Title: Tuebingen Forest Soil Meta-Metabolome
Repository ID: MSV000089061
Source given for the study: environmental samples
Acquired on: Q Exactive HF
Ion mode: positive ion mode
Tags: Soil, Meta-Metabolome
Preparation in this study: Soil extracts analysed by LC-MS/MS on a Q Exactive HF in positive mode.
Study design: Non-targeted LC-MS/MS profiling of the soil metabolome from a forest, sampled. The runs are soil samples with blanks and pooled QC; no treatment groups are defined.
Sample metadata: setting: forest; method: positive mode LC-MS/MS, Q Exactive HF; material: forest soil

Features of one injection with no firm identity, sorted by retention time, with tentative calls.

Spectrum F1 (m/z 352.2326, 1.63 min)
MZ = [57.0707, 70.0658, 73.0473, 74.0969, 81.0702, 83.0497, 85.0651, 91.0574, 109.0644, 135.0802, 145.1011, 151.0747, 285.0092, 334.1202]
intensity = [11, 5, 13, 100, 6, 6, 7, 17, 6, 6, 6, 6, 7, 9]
annotation = ["C4H9+", "C4H8N+", "", "C4H12N+", "C6H9+", "C5H7O+", "C5H9O+", "", "C7H9O+", "C9H11O+", "", "C9H11O2+", "", ""]
ID: Tentative composition C16H34NO7+. This ion alone may not settle the call. Confidence 0.85.

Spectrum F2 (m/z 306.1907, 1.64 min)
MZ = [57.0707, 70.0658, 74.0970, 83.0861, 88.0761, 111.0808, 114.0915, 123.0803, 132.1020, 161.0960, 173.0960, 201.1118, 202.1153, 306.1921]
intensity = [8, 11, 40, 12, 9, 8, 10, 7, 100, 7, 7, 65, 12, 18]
annotation = ["C4H9+", "C4H8N+", "C4H12N+", "C6H11+", "C4H10NO+", "C7H11O+", "C6H12NO+", "C8H11O+", "C6H14NO2+", "C11H13O+", "C12H13O+", "C10H17O4+", "", "C14H28NO6+ precursor"]
ID: Tentative composition C14H28NO6+. The call may need more than this one scan. Confidence 0.65.

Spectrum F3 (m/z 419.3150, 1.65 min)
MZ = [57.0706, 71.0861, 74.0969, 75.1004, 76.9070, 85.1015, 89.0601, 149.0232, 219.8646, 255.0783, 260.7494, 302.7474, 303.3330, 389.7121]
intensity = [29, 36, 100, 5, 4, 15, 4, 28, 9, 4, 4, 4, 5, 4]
annotation = ["C4H9+", "C5H11+", "", "", "", "C6H13+", "", "C8H5O3+", "", "", "", "", "", ""]
ID: Likely formula C26H42O4 ([M+H]+, ion C26H43O4+). Confidence 0.98.
Chance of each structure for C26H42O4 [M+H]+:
- 0.30 Diisononyl phthalate, CC(C)CCCCCCOC(=O)c1ccccc1C(=O)OCCCCCCC(C)C
- 0.06 Bis(3,5,5-trimethylhexyl) phthalate, CC(CCOC(=O)c1ccccc1C(=O)OCCC(C)CC(C)(C)C)CC(C)(C)C
- 0.03 CC(C)CCCCCCCOC(=O)c1ccccc1C(=O)OCCCCCC(C)C
- 0.61 not listed

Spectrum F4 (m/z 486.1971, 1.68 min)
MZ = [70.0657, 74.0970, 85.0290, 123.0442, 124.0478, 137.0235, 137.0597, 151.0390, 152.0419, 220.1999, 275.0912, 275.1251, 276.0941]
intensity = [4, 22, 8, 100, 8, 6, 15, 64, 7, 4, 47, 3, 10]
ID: Low-mass fragments fit 123.0442 C7H7O2+, 74.0970 C4H12N+. Formula: undetermined. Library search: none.

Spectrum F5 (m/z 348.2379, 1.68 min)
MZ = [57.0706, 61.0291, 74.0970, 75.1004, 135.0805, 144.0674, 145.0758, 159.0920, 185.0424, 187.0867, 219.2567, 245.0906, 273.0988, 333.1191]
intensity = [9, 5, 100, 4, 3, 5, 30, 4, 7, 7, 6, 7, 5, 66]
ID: Low-mass fragments fit 145.0758 C9H9N2+, 74.0970 C4H12N+. Formula: undetermined. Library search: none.

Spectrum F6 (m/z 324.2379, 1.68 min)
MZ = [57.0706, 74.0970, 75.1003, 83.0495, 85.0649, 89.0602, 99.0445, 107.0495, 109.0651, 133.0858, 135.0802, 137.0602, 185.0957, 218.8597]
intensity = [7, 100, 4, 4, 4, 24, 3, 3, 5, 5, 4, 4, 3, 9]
annotation = ["C4H9+", "C4H12N+", "", "", "", "C4H9O2+", "", "", "C7H9O+", "", "", "", "", ""]
ID: Tentative composition C15H34NO6+. Confidence 0.69.

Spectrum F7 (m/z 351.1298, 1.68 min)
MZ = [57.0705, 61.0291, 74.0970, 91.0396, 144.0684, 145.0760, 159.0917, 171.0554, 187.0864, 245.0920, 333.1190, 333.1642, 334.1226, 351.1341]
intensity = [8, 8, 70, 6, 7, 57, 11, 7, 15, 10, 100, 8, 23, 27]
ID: Neutral losses: H2O to 333.1190. Low-mass fragments fit 159.0917 C10H11N2+, 145.0760 C9H9N2+. Formula: undetermined. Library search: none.

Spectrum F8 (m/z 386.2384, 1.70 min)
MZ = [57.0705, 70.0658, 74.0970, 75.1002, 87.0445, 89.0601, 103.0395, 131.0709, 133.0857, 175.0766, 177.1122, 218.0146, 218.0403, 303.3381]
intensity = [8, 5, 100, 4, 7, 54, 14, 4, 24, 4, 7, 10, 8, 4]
annotation = ["C4H9+", "", "", "", "C4H7O2+", "C4H9O2+", "C4H7O3+", "C6H11O3+", "", "", "C8H17O4+", "", "", ""]
ID: Tentative composition C16H36NO9+. Confidence 0.84.
